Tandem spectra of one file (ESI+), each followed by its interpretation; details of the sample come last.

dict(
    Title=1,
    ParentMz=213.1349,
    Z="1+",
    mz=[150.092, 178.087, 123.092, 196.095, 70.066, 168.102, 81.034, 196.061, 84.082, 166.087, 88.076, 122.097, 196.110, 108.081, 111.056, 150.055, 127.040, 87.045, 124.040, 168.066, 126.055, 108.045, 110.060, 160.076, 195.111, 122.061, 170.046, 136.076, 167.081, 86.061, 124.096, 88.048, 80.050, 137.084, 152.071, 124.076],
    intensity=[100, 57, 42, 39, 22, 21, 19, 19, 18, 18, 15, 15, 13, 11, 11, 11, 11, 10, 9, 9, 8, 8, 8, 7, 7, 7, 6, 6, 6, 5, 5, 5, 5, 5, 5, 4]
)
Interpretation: Tentative composition C9H17N4O2+. Observed at 60 s.

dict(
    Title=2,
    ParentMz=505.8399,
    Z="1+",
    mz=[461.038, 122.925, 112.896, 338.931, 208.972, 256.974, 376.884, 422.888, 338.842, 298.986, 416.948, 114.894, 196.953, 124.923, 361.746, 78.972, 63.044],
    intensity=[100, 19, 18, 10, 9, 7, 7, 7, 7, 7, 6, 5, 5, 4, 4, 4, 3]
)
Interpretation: Reads as inorganic or metal-containing ion. Observed at 38 s.

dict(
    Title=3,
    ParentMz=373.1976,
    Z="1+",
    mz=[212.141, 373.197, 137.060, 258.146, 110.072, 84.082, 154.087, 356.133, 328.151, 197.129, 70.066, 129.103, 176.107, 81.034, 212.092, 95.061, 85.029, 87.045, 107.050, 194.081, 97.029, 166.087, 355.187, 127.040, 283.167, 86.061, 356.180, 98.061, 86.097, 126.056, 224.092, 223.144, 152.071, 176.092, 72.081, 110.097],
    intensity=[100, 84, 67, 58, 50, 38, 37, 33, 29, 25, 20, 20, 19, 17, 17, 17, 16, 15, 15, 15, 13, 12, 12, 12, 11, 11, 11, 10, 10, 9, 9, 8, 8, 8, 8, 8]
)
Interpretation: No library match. No confident formula. Losses from the precursor: H2O to 355.187. By mass alone: 154.087 C8H12NO2+, 129.103 C6H13N2O+, 127.040 C6H7O3+, 126.056 C6H8NO2+, 110.097 C7H12N+, 110.072 C5H8N3+, 107.050 C7H7O+, 98.061 C5H8NO+, 97.029 C5H5O2+, 95.061 C5H7N2+, 87.045 C4H7O2+, 86.097 C5H12N+, 86.061 C4H8NO+, 85.029 C4H5O2+, 84.082 C5H10N+, 81.034 C5H5O+, 72.081 C4H10N+, 70.066 C4H8N+. Observed at 58 s.

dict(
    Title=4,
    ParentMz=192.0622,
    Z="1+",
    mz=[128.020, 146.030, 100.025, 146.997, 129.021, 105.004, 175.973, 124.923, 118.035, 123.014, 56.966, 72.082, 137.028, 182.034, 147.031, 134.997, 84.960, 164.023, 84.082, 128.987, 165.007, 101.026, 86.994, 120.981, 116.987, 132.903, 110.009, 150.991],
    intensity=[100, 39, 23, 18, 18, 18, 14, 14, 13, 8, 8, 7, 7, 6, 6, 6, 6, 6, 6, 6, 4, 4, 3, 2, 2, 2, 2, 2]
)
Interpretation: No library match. No confident formula. By mass alone: 84.082 C5H10N+, 72.082 C4H10N+. Observed at 38 s.

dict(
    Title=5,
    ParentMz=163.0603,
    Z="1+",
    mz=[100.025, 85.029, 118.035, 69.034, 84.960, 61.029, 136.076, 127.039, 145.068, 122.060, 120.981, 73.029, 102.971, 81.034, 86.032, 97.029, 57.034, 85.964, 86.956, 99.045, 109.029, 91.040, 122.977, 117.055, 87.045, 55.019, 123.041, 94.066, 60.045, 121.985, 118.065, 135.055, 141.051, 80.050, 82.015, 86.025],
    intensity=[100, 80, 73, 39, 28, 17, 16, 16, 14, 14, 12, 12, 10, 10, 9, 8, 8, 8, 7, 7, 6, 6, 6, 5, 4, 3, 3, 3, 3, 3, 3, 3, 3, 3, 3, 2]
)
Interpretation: Composition C6H11O5+; not identified further. Much of the strong signal is not assigned to this ion. Observed at 33 s.

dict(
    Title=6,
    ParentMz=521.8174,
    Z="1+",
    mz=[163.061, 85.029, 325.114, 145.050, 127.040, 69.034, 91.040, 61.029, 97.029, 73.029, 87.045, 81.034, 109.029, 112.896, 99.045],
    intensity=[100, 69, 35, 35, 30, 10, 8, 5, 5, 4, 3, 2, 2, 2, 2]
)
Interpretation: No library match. No confident formula. By mass alone: 145.050 C6H9O4+, 127.040 C6H7O3+, 97.029 C5H5O2+, 91.040 C3H7O3+, 85.029 C4H5O2+, 69.034 C4H5O+. Observed at 38 s.

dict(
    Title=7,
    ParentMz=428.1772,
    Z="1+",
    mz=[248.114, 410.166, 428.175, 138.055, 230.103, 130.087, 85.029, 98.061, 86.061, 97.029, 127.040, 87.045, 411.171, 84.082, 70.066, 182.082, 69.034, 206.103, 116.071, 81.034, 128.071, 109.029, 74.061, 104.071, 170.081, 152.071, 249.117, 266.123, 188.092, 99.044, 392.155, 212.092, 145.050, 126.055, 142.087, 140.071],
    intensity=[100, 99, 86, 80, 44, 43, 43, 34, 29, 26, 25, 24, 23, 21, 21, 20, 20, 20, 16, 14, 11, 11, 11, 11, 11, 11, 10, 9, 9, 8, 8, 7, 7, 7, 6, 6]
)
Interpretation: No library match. No confident formula. Losses from the precursor: C6H12O6 to 248.114, C12H20O10 to 104.071. By mass alone: 142.087 C7H12NO2+, 138.055 C7H8NO2+, 130.087 C6H12NO2+, 128.071 C6H10NO2+, 127.040 C6H7O3+, 126.055 C6H8NO2+, 116.071 C5H10NO2+, 109.029 C6H5O2+, 104.071 C4H10NO2+, 99.044 C5H7O2+, 98.061 C5H8NO+, 97.029 C5H5O2+, 87.045 C4H7O2+, 86.061 C4H8NO+, 85.029 C4H5O2+, 84.082 C5H10N+, 81.034 C5H5O+, 74.061 C3H8NO+, 69.034 C4H5O+. Observed at 45 s.

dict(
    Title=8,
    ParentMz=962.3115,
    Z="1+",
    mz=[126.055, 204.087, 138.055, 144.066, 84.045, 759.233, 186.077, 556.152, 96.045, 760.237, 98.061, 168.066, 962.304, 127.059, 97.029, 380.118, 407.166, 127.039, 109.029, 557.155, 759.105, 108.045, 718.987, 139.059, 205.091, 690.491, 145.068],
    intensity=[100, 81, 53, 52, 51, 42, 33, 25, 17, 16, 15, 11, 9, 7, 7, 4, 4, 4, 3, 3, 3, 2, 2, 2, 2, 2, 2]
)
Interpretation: Tentatively CC(=O)NC1C(OCC2OC(OCC3OC(O)C(NC(C)=O)C(OC4OC(C(=O)O)C(O)C(O)C4O)C3O)C(NC(C)=O)C(OC3OC(C(=O)O)C(O)C(O)C3O)C2O)OC(CO)C(O)C1O or a related isomer (C36H57N3O28, [M+H-H2O]+). Observed at 27 s.
Assigned peaks: 962.304 = C36H56N3O27+ precursor; 759.233 = C28H43N2O22+; 204.087 = C8H14NO5+; 186.077 = C8H12NO4+; 168.066 = C8H10NO3+; 144.066 = C6H10NO3+; 138.055 = C7H8NO2+; 126.055 = C6H8NO2+; 98.061 = C5H8NO+; 97.029 = C5H5O2+; 96.045 = C5H6NO+; 84.045 = C4H6NO+

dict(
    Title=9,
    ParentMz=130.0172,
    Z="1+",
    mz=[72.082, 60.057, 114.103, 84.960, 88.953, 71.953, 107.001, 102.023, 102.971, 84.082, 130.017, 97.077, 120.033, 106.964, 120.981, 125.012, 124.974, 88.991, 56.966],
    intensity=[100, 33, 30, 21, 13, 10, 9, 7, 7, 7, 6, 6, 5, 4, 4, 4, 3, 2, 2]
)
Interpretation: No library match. No confident formula. Losses from the precursor: C2H7N to 84.960. Observed at 37 s.

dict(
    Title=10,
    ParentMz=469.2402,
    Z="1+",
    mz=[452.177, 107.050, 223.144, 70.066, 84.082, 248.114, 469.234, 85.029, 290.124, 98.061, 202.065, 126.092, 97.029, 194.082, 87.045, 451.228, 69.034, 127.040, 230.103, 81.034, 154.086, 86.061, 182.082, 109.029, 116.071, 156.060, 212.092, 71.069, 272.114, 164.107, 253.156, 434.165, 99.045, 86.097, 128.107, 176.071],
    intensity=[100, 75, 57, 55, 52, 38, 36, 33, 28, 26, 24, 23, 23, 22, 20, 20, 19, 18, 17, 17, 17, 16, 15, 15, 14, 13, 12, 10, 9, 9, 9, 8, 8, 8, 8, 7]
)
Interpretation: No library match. No confident formula. By mass alone: 164.107 C10H14NO+, 128.107 C7H14NO+, 127.040 C6H7O3+, 126.092 C7H12NO+, 116.071 C5H10NO2+, 109.029 C6H5O2+, 107.050 C7H7O+, 99.045 C5H7O2+, 98.061 C5H8NO+, 97.029 C5H5O2+, 87.045 C4H7O2+, 86.097 C5H12N+, 86.061 C4H8NO+, 85.029 C4H5O2+, 84.082 C5H10N+, 81.034 C5H5O+, 70.066 C4H8N+, 69.034 C4H5O+. Observed at 61 s.

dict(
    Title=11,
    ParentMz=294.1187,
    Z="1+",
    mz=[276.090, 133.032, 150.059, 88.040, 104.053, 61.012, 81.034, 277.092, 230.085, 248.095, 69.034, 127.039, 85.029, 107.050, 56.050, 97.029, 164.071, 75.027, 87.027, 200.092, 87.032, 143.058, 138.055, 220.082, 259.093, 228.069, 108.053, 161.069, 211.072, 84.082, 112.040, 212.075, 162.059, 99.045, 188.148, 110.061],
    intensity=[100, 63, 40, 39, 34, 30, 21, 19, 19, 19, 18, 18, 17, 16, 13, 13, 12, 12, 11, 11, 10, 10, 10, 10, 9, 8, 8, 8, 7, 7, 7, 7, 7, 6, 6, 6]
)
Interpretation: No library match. No confident formula. By mass alone: 127.039 C6H7O3+, 112.040 C5H6NO2+, 110.061 C6H8NO+, 99.045 C5H7O2+, 97.029 C5H5O2+, 88.040 C3H6NO2+, 85.029 C4H5O2+, 84.082 C5H10N+, 81.034 C5H5O+, 69.034 C4H5O+. Observed at 60 s.

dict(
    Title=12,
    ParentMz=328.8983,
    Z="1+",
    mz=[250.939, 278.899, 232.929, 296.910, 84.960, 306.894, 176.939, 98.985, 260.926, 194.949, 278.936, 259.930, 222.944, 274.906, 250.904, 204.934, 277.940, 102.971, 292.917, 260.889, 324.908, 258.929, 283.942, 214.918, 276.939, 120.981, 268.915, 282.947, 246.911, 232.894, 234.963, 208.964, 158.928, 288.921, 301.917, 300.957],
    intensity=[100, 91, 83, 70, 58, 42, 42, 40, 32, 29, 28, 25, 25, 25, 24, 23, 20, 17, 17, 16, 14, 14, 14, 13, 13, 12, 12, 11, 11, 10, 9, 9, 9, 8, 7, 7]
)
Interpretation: Reads as inorganic or metal-containing ion. Observed at 36 s.

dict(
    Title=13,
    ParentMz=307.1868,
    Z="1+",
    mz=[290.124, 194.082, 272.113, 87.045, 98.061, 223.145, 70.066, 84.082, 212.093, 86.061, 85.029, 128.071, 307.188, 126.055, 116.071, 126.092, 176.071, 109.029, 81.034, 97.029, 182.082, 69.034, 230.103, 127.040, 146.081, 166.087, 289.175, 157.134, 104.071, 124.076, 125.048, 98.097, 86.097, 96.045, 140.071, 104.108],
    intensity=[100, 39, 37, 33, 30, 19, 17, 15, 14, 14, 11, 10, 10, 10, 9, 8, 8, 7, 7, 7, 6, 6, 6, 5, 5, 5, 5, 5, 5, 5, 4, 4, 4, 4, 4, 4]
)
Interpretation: Likely formula C13H26N2O6 ([M+H]+, ion C13H27N2O6+). Class: Organooxygen compounds. A better scan would help confirm this. Observed at 60 s.
Ranked candidates for C13H26N2O6 [M+H]+: CC(=O)NCCCCCNCC(=O)C(O)C(O)C(O)CO (in silico) 0.16; CC(=O)NCCCCCNCC1(O)OC(CO)C(O)C1O (in silico) 0.03; other 0.81
Assigned peaks: 307.188 = C13H27N2O6+ precursor; 230.103 = C10H16NO5+ loss of C3H11NO; 223.145 = C12H19N2O2+ loss of CH8O4; 212.093 = C10H14NO4+ loss of C3H13NO2; 194.082 = C10H12NO3+; 176.071 = C10H10NO2+; 166.087 = C9H12NO2+; 157.134 = C8H17N2O+; 146.081 = C6H12NO3+; 128.071 = C6H10NO2+; 127.040 = C6H7O3+; 126.092 = C7H12NO+; 126.055 = C6H8NO2+; 124.076 = C7H10NO+; 116.071 = C5H10NO2+; 109.029 = C6H5O2+; 104.071 = C4H10NO2+; 98.061 = C5H8NO+; 97.029 = C5H5O2+; 87.045 = C4H7O2+; 86.061 = C4H8NO+; 85.029 = C4H5O2+; 84.082 = C5H10N+; 81.034 = C5H5O+; 70.066 = C4H8N+; 69.034 = C4H5O+

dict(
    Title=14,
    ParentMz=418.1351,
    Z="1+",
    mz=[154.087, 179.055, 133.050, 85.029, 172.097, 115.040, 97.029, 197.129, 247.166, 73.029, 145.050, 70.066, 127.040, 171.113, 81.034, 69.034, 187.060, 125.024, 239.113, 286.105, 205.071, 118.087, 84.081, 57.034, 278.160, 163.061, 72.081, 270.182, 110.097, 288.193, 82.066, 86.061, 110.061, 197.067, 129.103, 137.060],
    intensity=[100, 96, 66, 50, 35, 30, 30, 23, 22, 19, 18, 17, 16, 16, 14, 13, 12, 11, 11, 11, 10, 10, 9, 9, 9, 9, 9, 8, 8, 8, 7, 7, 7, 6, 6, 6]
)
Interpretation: Likely formula C17H23NO11 ([M+H]+, ion C17H24NO11+). Observed at 58 s.
Assigned peaks: 239.113 = C9H19O7+; 197.067 = C6H13O7+; 187.060 = C8H11O5+; 179.055 = C6H11O6+; 172.097 = C8H14NO3+; 163.061 = C6H11O5+; 154.087 = C8H12NO2+; 145.050 = C6H9O4+; 137.060 = C8H9O2+; 133.050 = C5H9O4+; 127.040 = C6H7O3+; 125.024 = C6H5O3+; 118.087 = C5H12NO2+; 115.040 = C5H7O3+; 110.097 = C7H12N+; 110.061 = C6H8NO+; 97.029 = C5H5O2+; 86.061 = C4H8NO+; 85.029 = C4H5O2+; 84.081 = C5H10N+; 82.066 = C5H8N+; 81.034 = C5H5O+; 73.029 = C3H5O2+; 72.081 = C4H10N+; 70.066 = C4H8N+; 69.034 = C4H5O+; 57.034 = C3H5O+

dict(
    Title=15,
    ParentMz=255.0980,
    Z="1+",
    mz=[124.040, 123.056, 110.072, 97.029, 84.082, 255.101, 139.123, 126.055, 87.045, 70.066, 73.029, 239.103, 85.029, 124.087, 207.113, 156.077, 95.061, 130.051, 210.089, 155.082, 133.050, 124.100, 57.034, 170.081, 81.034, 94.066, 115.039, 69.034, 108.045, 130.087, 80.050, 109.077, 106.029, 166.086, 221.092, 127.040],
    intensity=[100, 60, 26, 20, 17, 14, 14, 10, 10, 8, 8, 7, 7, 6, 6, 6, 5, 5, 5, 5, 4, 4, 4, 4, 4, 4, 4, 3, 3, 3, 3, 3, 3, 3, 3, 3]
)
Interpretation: [M]+ of C11H15N2O5; probably Nicotinamide riboside, NC(=O)c1ccc[n+](C2OC(CO)C(O)C2O)c1 or a near isomer. Observed at 45 s.
Ranked candidates: Nicotinamide riboside, NC(=O)c1ccc[n+](C2OC(CO)C(O)C2O)c1 as [M]+ 0.43; O=C(NC1OC(CO)C(O)C1O)c1ccccn1 as [M+H]+ 0.17; other 0.40
Assigned peaks: 255.101 = C11H15N2O5+ precursor; 170.081 = C8H12NO3+ loss of C3H3NO2; 155.082 = C7H11N2O2+; 139.123 = C8H15N2+; 133.050 = C5H9O4+; 130.051 = C5H8NO3+; 126.055 = C6H8NO2+; 124.040 = C6H6NO2+; 123.056 = C6H7N2O+; 97.029 = C5H5O2+; 95.061 = C5H7N2+; 87.045 = C4H7O2+; 85.029 = C4H5O2+; 84.082 = C5H10N+; 73.029 = C3H5O2+; 70.066 = C4H8N+; 57.034 = C3H5O+

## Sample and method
Sample origin: Cyrtopodium glutiniferum
Instrument: Q Exactive Plus
Study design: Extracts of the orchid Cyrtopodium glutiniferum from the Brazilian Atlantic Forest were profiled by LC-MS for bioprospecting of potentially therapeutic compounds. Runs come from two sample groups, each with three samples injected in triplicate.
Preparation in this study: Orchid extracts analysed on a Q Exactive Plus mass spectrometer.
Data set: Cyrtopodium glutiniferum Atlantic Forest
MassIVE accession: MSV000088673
